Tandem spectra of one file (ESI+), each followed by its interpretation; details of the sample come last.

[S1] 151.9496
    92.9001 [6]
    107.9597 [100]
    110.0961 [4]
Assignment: Likely inorganic or metal-containing ion. RT = 0.3 min

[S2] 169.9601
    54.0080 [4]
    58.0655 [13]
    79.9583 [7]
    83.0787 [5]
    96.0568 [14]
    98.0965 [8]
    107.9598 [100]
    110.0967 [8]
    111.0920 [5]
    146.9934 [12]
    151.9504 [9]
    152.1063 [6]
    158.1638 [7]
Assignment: No formula scored well. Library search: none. RT = 0.3 min

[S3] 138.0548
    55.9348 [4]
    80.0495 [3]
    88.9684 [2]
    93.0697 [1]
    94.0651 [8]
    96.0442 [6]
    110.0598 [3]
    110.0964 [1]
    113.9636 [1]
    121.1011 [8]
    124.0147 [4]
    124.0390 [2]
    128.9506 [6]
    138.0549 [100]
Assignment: The ion is C7H8NO2+. RT = 0.3 min

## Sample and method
Mass spectrometer: Q Exactive
Run type: blank
Method: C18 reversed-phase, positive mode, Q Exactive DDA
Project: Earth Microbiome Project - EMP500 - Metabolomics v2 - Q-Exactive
